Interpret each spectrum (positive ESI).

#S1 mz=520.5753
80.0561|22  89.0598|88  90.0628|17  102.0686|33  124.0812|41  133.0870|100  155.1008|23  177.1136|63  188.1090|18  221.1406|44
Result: Small ions: 89.0598 C4H9O2+. tR 240 s.

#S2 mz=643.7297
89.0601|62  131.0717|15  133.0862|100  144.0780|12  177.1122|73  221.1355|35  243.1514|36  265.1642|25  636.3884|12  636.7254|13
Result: Small ions: 89.0601 C4H9O2+. tR 237 s.

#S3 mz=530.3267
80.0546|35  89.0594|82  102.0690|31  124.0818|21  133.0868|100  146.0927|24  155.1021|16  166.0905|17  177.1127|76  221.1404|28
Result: Small ions: 89.0594 C4H9O2+. tR 240 s.

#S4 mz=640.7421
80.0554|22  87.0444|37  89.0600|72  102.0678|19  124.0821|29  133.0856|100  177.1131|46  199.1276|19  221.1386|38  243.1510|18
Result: Small ions: 89.0600 C4H9O2+, 87.0444 C4H7O2+. tR 236 s.

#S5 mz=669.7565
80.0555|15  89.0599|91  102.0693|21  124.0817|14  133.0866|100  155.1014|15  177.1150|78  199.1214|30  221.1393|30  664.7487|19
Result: Small ions: 89.0599 C4H9O2+. tR 239 s.

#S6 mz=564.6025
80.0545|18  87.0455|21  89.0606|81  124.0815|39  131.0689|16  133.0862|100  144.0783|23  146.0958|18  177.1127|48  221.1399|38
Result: Small ions: 146.0958 C10H12N+. tR 244 s.

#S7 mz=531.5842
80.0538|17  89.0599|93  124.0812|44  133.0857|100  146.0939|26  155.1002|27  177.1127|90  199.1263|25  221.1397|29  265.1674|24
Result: Small ions: 89.0599 C4H9O2+. tR 241 s.

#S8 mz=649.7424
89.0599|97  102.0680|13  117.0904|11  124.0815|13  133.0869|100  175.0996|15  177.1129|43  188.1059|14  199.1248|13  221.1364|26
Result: Small ions: 89.0599 C4H9O2+. tR 237 s.

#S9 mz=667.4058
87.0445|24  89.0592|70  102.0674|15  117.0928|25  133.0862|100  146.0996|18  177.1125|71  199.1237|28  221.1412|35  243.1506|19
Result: Small ions: 89.0592 C4H9O2+, 87.0445 C4H7O2+. tR 239 s.

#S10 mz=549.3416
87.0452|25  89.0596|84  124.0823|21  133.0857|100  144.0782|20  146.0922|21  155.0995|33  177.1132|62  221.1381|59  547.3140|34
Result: Small ions: 89.0596 C4H9O2+. tR 243 s.

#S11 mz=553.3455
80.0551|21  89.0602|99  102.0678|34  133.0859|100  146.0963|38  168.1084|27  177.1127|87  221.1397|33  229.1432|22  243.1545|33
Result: Small ions: 146.0963 C10H12N+, 89.0602 C4H9O2+. tR 243 s.

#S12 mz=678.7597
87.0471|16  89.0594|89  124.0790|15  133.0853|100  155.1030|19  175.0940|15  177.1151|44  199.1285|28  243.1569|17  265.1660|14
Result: Small ions: 89.0594 C4H9O2+. tR 239 s.

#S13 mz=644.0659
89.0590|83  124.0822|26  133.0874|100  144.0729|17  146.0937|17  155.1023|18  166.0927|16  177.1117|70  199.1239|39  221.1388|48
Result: Small ions: 89.0590 C4H9O2+. tR 238 s.

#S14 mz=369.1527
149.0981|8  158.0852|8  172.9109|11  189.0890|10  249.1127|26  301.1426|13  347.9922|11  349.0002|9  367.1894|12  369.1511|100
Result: Best ion formula, uncertain: C16H26NaO8+. A better scan would help confirm this. tR 239 s.

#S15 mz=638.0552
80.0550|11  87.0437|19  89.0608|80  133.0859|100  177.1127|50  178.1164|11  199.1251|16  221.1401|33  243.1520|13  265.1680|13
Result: Small ions: 87.0437 C4H7O2+. tR 237 s.

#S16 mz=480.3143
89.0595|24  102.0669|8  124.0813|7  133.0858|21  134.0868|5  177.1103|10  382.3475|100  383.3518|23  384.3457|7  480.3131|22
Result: Best ion formula, uncertain: C27H46NO4S+. This ion alone may not settle the call. Confidence 0.55. tR 238 s.
Peak formulas, by exact mass: 480.3131: C27H46NO4S+ precursor | 382.3475: C27H44N+ (H2O4S lost)

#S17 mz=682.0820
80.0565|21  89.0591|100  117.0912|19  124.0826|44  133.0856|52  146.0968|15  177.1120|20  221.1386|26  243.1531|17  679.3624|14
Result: Small ions: 146.0968 C10H12N+, 117.0912 C6H13O2+, 89.0591 C4H9O2+. tR 240 s.

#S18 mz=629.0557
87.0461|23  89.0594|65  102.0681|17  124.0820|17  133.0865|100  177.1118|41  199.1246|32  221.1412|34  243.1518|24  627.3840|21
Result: Small ions: 89.0594 C4H9O2+. tR 236 s.

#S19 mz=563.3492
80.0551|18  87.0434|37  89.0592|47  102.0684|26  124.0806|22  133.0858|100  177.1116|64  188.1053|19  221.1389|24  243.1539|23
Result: Small ions: 89.0592 C4H9O2+, 87.0434 C4H7O2+. tR 243 s.

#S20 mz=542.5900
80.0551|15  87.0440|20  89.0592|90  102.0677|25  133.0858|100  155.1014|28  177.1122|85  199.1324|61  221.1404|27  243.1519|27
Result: Small ions: 89.0592 C4H9O2+, 87.0440 C4H7O2+. tR 242 s.

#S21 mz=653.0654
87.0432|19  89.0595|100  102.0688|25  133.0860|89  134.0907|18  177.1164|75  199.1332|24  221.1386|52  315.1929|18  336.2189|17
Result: Small ions: 89.0595 C4H9O2+, 87.0432 C4H7O2+. tR 239 s.

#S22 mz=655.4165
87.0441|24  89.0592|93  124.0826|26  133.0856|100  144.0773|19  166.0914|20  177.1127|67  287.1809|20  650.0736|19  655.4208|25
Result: Small ions: 89.0592 C4H9O2+, 87.0441 C4H7O2+. tR 237 s.

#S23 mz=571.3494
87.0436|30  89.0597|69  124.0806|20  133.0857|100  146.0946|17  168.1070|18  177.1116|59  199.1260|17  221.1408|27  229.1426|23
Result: Best ion formula, uncertain: C30H51O10+. A better scan would help confirm this. Confidence 0.54. tR 244 s.
Peak formulas, by exact mass: 229.1426: C12H21O4+ | 89.0597: C4H9O2+ | 87.0436: C4H7O2+
Ranked candidates for C30H50O10 [M+H]+: CC(CCC(=O)O)C1CCC2C3C(O)CC4CC(OC5OC(CO)C(O)C(O)C5O)CCC4(C)C3CC(O)C12C (0.19) | something else (0.81)

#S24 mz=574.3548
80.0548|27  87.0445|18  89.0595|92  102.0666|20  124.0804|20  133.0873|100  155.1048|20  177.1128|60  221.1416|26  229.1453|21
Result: Small ions: 89.0595 C4H9O2+, 87.0445 C4H7O2+. tR 244 s.

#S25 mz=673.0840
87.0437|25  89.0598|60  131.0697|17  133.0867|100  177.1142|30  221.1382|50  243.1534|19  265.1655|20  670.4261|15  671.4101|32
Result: Small ions: 89.0598 C4H9O2+, 87.0437 C4H7O2+. tR 239 s.

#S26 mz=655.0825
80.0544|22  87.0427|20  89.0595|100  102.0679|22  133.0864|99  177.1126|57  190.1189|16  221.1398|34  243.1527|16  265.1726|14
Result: Small ions: 89.0595 C4H9O2+. tR 238 s.

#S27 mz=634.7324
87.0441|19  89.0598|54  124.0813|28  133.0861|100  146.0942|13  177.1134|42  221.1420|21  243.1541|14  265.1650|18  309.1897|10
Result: Small ions: 89.0598 C4H9O2+, 87.0441 C4H7O2+. tR 236 s.

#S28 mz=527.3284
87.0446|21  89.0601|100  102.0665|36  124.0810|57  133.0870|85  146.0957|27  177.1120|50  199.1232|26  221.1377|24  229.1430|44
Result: Small ions: 146.0957 C10H12N+, 89.0601 C4H9O2+, 87.0446 C4H7O2+. tR 241 s.

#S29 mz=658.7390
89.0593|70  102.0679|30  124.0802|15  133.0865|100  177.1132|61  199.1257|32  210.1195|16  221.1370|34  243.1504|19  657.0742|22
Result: Small ions: 89.0593 C4H9O2+. tR 238 s.

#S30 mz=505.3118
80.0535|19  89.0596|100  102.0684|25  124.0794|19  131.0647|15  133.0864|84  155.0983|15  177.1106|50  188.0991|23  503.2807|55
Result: Small ions: 89.0596 C4H9O2+. tR 240 s.

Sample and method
Species: Homo sapiens
Instrument: maXis impact HD
Material: stool (fecal swab)
Extract: 90% ethanol-water
Method: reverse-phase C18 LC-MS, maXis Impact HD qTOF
Study: American Gut Phase 1 - Metabolomics
Keywords: human, stool, fecal, metabolome
